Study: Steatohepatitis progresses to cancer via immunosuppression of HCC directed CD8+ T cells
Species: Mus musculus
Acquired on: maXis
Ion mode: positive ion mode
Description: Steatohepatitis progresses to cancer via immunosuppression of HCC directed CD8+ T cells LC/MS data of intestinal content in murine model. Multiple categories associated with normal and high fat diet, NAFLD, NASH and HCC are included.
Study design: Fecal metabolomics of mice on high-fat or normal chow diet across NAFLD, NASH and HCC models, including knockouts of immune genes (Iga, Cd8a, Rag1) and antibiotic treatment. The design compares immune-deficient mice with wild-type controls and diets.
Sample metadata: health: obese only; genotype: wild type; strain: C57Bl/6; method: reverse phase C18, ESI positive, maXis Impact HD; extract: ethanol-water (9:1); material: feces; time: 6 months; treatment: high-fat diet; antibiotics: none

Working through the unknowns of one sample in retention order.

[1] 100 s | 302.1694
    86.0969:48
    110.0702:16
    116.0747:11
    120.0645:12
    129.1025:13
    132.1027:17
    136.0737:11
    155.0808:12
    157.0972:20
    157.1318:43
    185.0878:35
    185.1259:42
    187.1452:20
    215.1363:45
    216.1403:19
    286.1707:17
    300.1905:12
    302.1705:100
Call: Best ion formula, uncertain: C13H24N3O5+. This ion alone may not settle the call.

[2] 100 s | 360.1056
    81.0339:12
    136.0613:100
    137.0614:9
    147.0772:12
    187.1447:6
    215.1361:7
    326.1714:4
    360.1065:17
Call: Best ion formula, uncertain: C12H19N5O6P+.
Peaks: 81.0339 C5H5O+; 136.0613 C5H6N5+; 147.0772 C5H11N2O3+; 187.1447 C9H19N2O2+ loss of C3N3O4P; 360.1065 C12H19N5O6P+ precursor
Ranked candidates for C12H18N5O6P [M+H]+: CCC1OC(n2cnc3c(N)ncnc32)C(O)C1OP(=O)(O)OC, p=15%; COC1C(C)OC(n2cnc3c(N)ncnc32)C1OP(=O)(O)OC, p=6%; none of these, p=79%

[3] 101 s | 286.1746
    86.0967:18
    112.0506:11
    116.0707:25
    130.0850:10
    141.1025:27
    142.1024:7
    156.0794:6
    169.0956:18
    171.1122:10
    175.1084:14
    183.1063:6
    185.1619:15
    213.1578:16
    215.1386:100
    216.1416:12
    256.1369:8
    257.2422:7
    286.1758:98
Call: Best ion formula, uncertain: C13H24N3O4+. A better scan would help confirm this.
Peaks: 86.0967 C5H12N+; 112.0506 C4H6N3O+ loss of C9H18O3; 116.0707 C5H10NO2+ loss of C8H14N2O2; 130.0850 C6H12NO2+ loss of C7H12N2O2; 141.1025 C7H13N2O+ loss of C6H11NO3; 156.0794 C11H10N+ loss of C2H14N2O4; 169.0956 C8H13N2O2+ loss of C5H11NO2; 171.1122 C8H15N2O2+ loss of C5H9NO2; 175.1084 C7H15N2O3+ loss of C6H9NO; 213.1578 C11H21N2O2+ loss of C2H3NO2; 215.1386 C10H19N2O3+ loss of C3H5NO; 286.1758 C13H24N3O4+ precursor
Ranked candidates for C13H23N3O4 [M+H]+: CC(C)CC(N)C(=O)NCC(=O)N1CCCC1C(=O)O, p=14%; Ile-Gly-Pro, CCC(C)C(N)C(=O)NCC(=O)N1CCCC1C(=O)O, p=8%; none of these, p=78%

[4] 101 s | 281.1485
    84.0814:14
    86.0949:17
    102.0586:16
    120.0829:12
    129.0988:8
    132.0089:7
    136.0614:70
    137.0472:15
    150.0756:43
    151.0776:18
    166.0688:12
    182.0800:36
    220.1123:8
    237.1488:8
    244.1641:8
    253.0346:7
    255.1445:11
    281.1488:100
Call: Ion C14H21N2O4+, likely [M+H]+ of C14H20N2O4; structure open. A better scan would help confirm this.
Peaks: 84.0814 C5H10N+ loss of C9H11NO4; 86.0949 C5H12N+ loss of C9H9NO4; 150.0756 C5H12NO4+ loss of C9H9N; 182.0800 C9H12NO3+ loss of C5H9NO; 281.1488 C14H21N2O4+ precursor
Ranked candidates for C14H20N2O4 [M+H]+: Tyrosyl-Valine, CC(C)C(NC(=O)C(N)Cc1ccc(O)cc1)C(=O)O, p=13%; none of these, p=87%

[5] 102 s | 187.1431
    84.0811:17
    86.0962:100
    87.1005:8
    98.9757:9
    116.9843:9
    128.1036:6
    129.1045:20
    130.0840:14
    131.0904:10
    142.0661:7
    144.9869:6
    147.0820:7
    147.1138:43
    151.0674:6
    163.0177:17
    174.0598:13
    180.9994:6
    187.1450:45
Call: The ion is C9H19N2O2+. A better scan would help confirm this.

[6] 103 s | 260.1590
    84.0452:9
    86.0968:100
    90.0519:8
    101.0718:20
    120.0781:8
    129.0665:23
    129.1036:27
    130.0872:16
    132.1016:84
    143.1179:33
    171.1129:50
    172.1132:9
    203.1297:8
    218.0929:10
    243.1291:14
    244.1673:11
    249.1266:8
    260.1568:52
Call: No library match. Candidate ion formulas, none certain: C11H22N3O4+ (58% of fragment height). If right, neutral C11H21N3O4, [M+H]+. Under C11H22N3O4+: assigned ions: 171.1129 C8H15N2O2+, 143.1179 C7H15N2O+, 132.1016 C6H14NO2+, 129.0665 C5H9N2O2+, 101.0718 C4H9N2O+, 86.0968 C5H12N+, 84.0452 C4H6NO+.

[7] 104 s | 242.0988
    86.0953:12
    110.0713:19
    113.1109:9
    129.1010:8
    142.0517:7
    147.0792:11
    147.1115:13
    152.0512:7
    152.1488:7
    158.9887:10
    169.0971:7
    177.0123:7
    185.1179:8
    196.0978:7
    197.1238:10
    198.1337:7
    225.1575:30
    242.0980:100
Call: The ion is C9H17NNaO5+. This ion alone may not settle the call.

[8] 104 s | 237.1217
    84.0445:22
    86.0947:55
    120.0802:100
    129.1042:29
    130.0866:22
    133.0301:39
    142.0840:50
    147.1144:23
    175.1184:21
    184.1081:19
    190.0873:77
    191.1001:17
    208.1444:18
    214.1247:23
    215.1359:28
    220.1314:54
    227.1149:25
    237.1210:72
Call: The ion is C12H17N2O3+. A better scan would help confirm this.
